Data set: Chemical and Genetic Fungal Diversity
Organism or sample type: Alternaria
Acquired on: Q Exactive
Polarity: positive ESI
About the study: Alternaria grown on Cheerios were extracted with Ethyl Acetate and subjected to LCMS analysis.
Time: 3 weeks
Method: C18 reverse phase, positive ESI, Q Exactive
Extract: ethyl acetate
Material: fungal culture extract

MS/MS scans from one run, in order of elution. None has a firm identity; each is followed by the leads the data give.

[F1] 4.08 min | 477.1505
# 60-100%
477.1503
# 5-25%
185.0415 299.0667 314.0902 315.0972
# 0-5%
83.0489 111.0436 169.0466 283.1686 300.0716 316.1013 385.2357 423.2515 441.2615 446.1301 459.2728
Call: Losses from the precursor: C6H10O5 to 315.0972. Ion C25H26NaO8+, likely [M+Na]+ of C25H26O8; structure open. Confidence 0.92.
Structure candidates for C25H26O8 [M+Na]+, most likely first: Methyl-terfestatin A, COc1c(OC2OC(CO)C(O)C(O)C2O)c(-c2ccccc2)cc(O)c1-c1ccccc1 (0.24); COc1cc(-c2ccccc2)c(OC2OC(CO)C(O)C(O)C2O)c(O)c1-c1ccccc1 (0.04); not listed (0.72)

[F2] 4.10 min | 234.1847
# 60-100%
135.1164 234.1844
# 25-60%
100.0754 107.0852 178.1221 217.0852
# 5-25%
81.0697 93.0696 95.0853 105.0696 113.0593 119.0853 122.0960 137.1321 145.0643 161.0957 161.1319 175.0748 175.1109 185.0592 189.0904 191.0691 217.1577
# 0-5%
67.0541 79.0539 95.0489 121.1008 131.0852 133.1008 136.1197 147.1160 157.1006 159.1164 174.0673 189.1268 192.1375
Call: Losses from the precursor: NH3 to 217.1577, C4H8 to 178.1221. Ion C15H24NO+, likely [M+H]+ of C15H23NO; structure open. Confidence 0.82.

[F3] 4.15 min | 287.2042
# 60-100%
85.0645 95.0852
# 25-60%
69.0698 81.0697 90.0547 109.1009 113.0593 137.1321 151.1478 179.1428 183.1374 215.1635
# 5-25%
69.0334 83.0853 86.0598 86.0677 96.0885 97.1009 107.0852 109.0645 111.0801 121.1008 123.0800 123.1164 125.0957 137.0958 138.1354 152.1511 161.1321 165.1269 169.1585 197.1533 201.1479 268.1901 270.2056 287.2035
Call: The ion is C15H28NO4+. The selected precursor is its M+1 isotope peak. Confidence 0.97.

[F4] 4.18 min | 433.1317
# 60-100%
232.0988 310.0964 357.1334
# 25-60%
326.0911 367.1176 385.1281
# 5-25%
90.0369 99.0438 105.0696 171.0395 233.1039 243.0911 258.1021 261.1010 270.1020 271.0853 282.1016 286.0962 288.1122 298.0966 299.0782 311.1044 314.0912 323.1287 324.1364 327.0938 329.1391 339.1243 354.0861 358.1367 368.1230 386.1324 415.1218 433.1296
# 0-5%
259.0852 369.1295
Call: Losses from the precursor: CH4S to 385.1281. Ion C23H21N4O3S+, likely [M+H]+ of C23H20N4O3S; structure open. Confidence 0.81.

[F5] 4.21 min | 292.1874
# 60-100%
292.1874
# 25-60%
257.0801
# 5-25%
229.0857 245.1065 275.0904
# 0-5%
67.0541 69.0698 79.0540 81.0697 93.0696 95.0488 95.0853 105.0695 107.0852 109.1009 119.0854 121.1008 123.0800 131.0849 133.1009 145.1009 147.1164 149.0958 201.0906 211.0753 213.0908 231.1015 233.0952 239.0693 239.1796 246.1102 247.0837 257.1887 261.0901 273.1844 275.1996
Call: The ion is C15H27NNaO3+. Another ion of the same compound would help confirm this.

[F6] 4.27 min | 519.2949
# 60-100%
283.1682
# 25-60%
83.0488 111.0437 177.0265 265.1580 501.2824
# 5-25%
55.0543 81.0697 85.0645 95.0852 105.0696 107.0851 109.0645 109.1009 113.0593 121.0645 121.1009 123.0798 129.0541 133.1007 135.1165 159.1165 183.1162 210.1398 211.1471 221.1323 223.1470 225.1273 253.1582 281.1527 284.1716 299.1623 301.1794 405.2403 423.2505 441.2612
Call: Tentative composition C29H43O8+. This scan alone may not settle the call. Confidence 0.76.

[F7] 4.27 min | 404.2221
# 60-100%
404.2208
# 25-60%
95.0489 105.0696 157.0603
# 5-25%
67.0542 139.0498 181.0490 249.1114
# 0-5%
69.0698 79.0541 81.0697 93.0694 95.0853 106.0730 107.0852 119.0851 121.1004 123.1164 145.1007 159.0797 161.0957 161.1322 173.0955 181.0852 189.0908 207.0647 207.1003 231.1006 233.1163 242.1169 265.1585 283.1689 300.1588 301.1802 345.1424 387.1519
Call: By mass alone: 157.0603 C6H9N2O3+, 139.0498 C6H7N2O2+, 105.0696 C8H9+, 95.0853 C7H11+, 95.0489 C6H7O+, 67.0542 C5H7+. Formula: undetermined. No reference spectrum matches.

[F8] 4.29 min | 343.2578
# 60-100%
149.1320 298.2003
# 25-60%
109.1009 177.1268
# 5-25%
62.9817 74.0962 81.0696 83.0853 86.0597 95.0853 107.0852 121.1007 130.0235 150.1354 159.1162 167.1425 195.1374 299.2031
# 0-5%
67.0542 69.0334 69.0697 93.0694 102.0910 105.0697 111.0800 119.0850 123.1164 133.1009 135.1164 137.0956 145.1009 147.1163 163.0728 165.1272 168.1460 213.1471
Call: Losses from the precursor: C2H7N to 298.2003. Tentative composition C18H35N2O4+. Confidence 0.63.
